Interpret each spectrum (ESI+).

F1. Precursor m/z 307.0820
57.071=33 <C4H9+>,70.090=15,71.086=38,79.055=15 <C6H7+>,81.070=16 <C6H9+>,89.060=100 <C4H9O2+>,91.055=16 <C7H7+>,93.070=12 <C7H9+>,133.086=39,195.122=68.
Interpretation: Tentative composition C15H15O7+. This spectrum alone may not be enough to confirm it. tR 356 s.

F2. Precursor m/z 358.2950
57.071=6 <C4H9+>,67.055=8 <C5H7+>,79.055=6 <C6H7+>,81.070=6 <C6H9+>,85.029=100 <C4H5O2+>,91.055=15 <C7H7+>,93.070=8 <C7H9+>,95.086=9 <C7H11+>,342.195=24,358.295=51 <C20H40NO4+ (precursor)>.
Interpretation: Tentative composition C20H40NO4+. tR 352 s.

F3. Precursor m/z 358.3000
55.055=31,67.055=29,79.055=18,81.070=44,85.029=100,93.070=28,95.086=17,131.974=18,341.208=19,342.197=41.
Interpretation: Low-mass fragments fit 95.086 C7H11+, 93.070 C7H9+, 85.029 C4H5O2+, 81.070 C6H9+, 79.055 C6H7+, 67.055 C5H7+, 55.055 C4H7+. tR 354 s.

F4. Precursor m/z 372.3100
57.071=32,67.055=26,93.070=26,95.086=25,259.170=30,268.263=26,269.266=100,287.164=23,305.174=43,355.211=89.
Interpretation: Tentative composition C21H42NO4+. This scan alone may not settle the call. tR 353 s.

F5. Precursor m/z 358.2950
67.055=14 <C5H7+>,69.070=14 <C5H9+>,81.070=26 <C6H9+>,85.029=100 <C4H5O2+>,91.055=26 <C7H7+>,95.086=25 <C7H11+>,121.101=15 <C9H13+>,131.974=15,342.195=43,358.293=47 <C20H40NO4+ (precursor)>.
Interpretation: Composition C20H40NO4+; not identified further. Class: Fatty Acyls. This scan alone may not settle the call. tR 353 s.

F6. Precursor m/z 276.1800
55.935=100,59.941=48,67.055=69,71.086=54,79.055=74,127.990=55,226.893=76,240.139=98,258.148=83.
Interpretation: Tentative composition C13H26NO5+. This scan alone may not settle the call. tR 352 s.

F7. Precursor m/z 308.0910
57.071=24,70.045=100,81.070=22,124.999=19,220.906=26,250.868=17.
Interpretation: Low-mass fragments fit 81.070 C6H9+, 57.071 C4H9+. tR 354 s.

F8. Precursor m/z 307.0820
67.055=76 <C5H7+>,70.092=54,81.070=84 <C6H9+>,93.070=96 <C7H9+>,95.086=100 <C7H11+>,105.070=77 <C8H9+>,119.085=40 <C9H11+>,131.085=70 <C10H11+>,255.881=40,275.198=46.
Interpretation: Tentative composition C15H15O7+. This spectrum alone may not be enough to confirm it. tR 354 s.

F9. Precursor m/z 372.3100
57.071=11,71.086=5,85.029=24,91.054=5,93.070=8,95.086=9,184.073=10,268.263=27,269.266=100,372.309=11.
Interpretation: Composition C21H42NO4+; not identified further. This scan alone may not settle the call. tR 357 s.

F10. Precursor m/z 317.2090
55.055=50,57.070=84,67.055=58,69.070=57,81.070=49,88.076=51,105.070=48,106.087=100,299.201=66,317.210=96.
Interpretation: Neutral losses: H2O to 299.201. Low-mass fragments fit 106.087 C4H12NO2+, 105.070 C8H9+, 88.076 C4H10NO+, 81.070 C6H9+, 69.070 C5H9+, 67.055 C5H7+, 57.070 C4H9+, 55.055 C4H7+. tR 351 s.

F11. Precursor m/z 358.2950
67.055=77 <C5H7+>,79.055=44 <C6H7+>,81.070=80 <C6H9+>,85.029=47 <C4H5O2+>,93.070=49 <C7H9+>,95.086=63 <C7H11+>,121.101=50 <C9H13+>,287.200=58,305.210=100,323.222=78.
Interpretation: Composition C20H40NO4+; not identified further. Class: Fatty Acyls. This scan alone may not settle the call. tR 356 s.

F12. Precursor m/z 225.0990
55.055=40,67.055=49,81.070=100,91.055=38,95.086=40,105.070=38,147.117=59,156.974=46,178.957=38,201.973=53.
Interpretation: Low-mass fragments fit 95.086 C7H11+, 91.055 C7H7+, 81.070 C6H9+, 67.055 C5H7+, 55.055 C4H7+. tR 353 s.

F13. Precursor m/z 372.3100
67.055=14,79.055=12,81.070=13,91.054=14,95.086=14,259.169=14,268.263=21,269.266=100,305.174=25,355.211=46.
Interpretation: Tentative composition C21H42NO4+. This scan alone may not settle the call. tR 353 s.

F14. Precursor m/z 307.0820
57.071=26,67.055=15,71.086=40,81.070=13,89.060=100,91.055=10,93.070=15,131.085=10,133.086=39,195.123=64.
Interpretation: Low-mass fragments fit 93.070 C7H9+, 91.055 C7H7+, 89.060 C4H9O2+, 81.070 C6H9+, 71.086 C5H11+, 67.055 C5H7+, 57.071 C4H9+. tR 357 s.

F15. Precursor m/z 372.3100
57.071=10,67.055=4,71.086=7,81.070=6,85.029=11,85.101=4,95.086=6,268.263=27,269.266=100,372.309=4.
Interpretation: Tentative composition C21H42NO4+. This scan alone may not settle the call. tR 355 s.

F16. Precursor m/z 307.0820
55.055=43 <C4H7+>,56.965=35,67.055=100 <C5H7+>,79.054=73 <C6H7+>,81.070=98 <C6H9+>,91.054=73 <C7H7+>,93.070=70 <C7H9+>,95.086=83 <C7H11+>,105.070=77 <C8H9+>,107.086=39 <C8H11+>.
Interpretation: Tentative composition C15H15O7+. This spectrum alone may not be enough to confirm it. tR 353 s.

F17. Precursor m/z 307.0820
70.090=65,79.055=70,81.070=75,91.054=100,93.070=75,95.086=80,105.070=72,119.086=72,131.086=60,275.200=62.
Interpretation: Low-mass fragments fit 105.070 C8H9+, 95.086 C7H11+, 93.070 C7H9+, 91.054 C7H7+, 81.070 C6H9+, 79.055 C6H7+. Candidate ion formulas, none certain: C15H15O7+, score 0.42. tR 351 s.

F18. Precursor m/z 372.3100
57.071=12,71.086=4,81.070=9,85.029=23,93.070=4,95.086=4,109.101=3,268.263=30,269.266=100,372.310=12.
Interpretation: Composition C21H42NO4+; not identified further. This scan alone may not settle the call. tR 356 s.

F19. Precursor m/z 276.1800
55.935=27,57.070=30 <C4H9+>,67.055=34 <C5H7+>,79.055=33 <C6H7+>,81.070=42 <C6H9+>,95.086=30 <C7H11+>,105.070=45 <C8H9+>,107.085=34 <C8H11+>,133.065=100 <C9H9O+>,184.073=29.
Interpretation: Tentative composition C13H26NO5+. This scan alone may not settle the call. tR 353 s.

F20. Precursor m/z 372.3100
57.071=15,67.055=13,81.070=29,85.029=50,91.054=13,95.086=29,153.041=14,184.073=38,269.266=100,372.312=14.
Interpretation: Low-mass fragments fit 95.086 C7H11+, 91.054 C7H7+, 85.029 C4H5O2+, 81.070 C6H9+, 67.055 C5H7+, 57.071 C4H9+. tR 358 s.

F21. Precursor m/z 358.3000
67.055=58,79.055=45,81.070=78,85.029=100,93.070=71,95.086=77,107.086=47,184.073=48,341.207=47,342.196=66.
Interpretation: Low-mass fragments fit 95.086 C7H11+, 93.070 C7H9+, 85.029 C4H5O2+, 81.070 C6H9+, 79.055 C6H7+, 67.055 C5H7+. tR 355 s.

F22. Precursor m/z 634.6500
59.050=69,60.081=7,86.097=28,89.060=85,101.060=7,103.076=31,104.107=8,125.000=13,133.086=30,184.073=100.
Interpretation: Low-mass fragments fit 104.107 C5H14NO+, 89.060 C4H9O2+, 86.097 C5H12N+, 60.081 C3H10N+, 59.050 C3H7O+. tR 357 s.

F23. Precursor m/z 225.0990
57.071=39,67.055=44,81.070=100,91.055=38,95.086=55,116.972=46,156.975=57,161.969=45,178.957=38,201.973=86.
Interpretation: Low-mass fragments fit 95.086 C7H11+, 91.055 C7H7+, 81.070 C6H9+, 67.055 C5H7+, 57.071 C4H9+. tR 357 s.

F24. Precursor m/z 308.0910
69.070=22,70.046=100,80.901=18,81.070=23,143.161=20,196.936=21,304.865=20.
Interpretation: Tentative composition C16H15NNaO4+. Another ion of the same compound would help confirm this. tR 351 s.

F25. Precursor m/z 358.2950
67.055=61 <C5H7+>,79.055=56 <C6H7+>,81.070=94 <C6H9+>,85.029=100 <C4H5O2+>,93.070=29 <C7H9+>,95.086=56 <C7H11+>,105.070=51 <C8H9+>,184.073=29,341.208=65,342.195=70.
Interpretation: Tentative composition C20H40NO4+. tR 355 s.
Ranked candidates for C20H36O4 [M+NH4]+: 0.14 [(2S,4S)-2,4-dihydroxyoctadec-17-ynyl] acetate, C#CCCCCCCCCCCCCC(O)CC(O)COC(C)=O; 0.86 something else

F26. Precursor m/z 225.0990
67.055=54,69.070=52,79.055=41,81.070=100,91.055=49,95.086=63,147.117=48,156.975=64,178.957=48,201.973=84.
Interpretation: Low-mass fragments fit 95.086 C7H11+, 91.055 C7H7+, 81.070 C6H9+, 79.055 C6H7+, 69.070 C5H9+, 67.055 C5H7+. tR 356 s.

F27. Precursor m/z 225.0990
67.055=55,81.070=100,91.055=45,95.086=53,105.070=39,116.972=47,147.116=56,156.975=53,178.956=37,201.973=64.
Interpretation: Low-mass fragments fit 91.055 C7H7+, 81.070 C6H9+, 67.055 C5H7+. tR 354 s.

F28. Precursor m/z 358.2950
67.055=31 <C5H7+>,79.055=26 <C6H7+>,81.070=39 <C6H9+>,93.070=37 <C7H9+>,95.086=31 <C7H11+>,121.101=31 <C9H13+>,135.117=27 <C10H15+>,287.200=49,305.211=100,323.222=74.
Interpretation: Composition C20H40NO4+; not identified further. Class: Fatty Acyls. This scan alone may not settle the call. tR 358 s.

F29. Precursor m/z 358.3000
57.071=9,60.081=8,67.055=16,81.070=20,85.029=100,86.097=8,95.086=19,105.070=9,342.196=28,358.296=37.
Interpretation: Low-mass fragments fit 105.070 C8H9+, 95.086 C7H11+, 86.097 C5H12N+, 85.029 C4H5O2+, 81.070 C6H9+, 67.055 C5H7+, 60.081 C3H10N+, 57.071 C4H9+. tR 352 s.

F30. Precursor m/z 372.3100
57.070=12 <C4H9+>,67.055=22 <C5H7+>,69.070=10 <C5H9+>,81.070=31 <C6H9+>,85.029=39 <C4H5O2+>,91.054=12 <C7H7+>,95.086=11 <C7H11+>,184.073=24,268.263=26 <C17H34NO+>,269.267=100.
Interpretation: Composition C21H42NO4+; not identified further. Class: Fatty Acyls. This scan alone may not settle the call. tR 358 s.

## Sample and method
Organism or sample type: Papio
Instrument: Q Exactive
Preparation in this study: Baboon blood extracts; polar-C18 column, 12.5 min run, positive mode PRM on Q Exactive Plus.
Study design: Targeted PRM metabolomics of blood from baboons, some infected with Trypanosoma cruzi (Chagas disease), sampled at several time points after infection. Runs include blanks, pooled QCs and a standard mix.
Material: blood
Method: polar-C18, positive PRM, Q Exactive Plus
Data set: Massive UTEP BB Pos PRM 04192019
